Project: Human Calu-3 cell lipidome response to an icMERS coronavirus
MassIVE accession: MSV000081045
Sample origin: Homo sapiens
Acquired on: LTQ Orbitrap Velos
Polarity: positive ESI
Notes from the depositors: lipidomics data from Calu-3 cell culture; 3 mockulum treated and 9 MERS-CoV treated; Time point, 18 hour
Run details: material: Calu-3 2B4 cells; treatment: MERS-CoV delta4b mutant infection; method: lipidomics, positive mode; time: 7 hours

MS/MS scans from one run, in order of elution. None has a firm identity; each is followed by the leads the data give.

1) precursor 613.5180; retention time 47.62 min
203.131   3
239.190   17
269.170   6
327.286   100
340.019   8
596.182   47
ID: Tentative composition C40H69O4+. This scan alone may not settle the call. Much of the strong signal is not assigned to this ion.

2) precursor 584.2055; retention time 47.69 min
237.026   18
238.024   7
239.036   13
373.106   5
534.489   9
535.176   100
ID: Formula candidates: C29H34N3O8S+ 0.12. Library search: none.

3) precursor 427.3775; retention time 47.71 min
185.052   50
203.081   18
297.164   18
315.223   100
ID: The ion is C26H51O4+. This scan alone may not settle the call. Much of the strong signal is not assigned to this ion.

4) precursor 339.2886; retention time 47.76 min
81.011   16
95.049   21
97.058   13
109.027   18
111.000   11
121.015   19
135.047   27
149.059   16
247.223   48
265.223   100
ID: The ion is C21H39O3+. This scan alone may not settle the call. Much of the strong signal is not assigned to this ion.

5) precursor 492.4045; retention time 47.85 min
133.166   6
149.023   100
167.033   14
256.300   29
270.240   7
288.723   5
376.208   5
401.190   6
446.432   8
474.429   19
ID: Tentative composition C30H54NO4+. This scan alone may not settle the call. Estimated probability 0.84.
Annotated peaks: 149.023: C8H5O3+; 167.033: C8H7O4+; 256.300: C17H38N+

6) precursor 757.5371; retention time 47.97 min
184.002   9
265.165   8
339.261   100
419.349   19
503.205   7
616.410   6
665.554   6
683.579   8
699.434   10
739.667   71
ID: Tentative composition C42H78O9P+. This scan alone may not settle the call. Much of the strong signal is not assigned to this ion.

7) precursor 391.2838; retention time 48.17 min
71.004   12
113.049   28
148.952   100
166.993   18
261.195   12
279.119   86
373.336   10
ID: Tentative composition C24H39O4+. This scan alone may not settle the call. Much of the strong signal is not assigned to this ion.

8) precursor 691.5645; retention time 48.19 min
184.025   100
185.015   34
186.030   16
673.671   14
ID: Reads as inorganic or metal-containing ion. This scan alone may not settle the call. Estimated probability 0.65.

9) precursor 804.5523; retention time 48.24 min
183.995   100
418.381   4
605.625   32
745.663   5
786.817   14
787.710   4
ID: Probably PC 38:7, C46H78NO8P, as [M+H]+. Estimated probability 0.71.

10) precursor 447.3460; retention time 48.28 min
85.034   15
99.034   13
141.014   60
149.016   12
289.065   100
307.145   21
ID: Tentative composition C28H47O4+. This scan alone may not settle the call. Much of the strong signal is not assigned to this ion.

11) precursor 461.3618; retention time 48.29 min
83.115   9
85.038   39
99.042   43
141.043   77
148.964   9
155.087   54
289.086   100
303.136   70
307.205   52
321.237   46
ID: The ion is C29H49O4+. This scan alone may not settle the call. Much of the strong signal is not assigned to this ion.

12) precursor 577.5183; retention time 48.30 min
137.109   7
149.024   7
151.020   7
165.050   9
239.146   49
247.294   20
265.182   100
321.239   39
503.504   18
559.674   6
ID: The ion is C37H69O4+. This scan alone may not settle the call.

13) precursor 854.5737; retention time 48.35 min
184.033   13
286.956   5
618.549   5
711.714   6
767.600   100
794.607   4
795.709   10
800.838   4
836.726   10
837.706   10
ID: Tentative composition C43H85NO13P+. This scan alone may not settle the call. Much of the strong signal is not assigned to this ion.

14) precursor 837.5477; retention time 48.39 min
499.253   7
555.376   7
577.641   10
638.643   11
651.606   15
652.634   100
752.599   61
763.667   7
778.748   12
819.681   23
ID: Tentative composition C43H82O13P+. This ion alone may not settle the call. Much of the strong signal is not assigned to this ion.

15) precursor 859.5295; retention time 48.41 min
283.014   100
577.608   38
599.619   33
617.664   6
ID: Tentative composition C43H81NaO13P+.
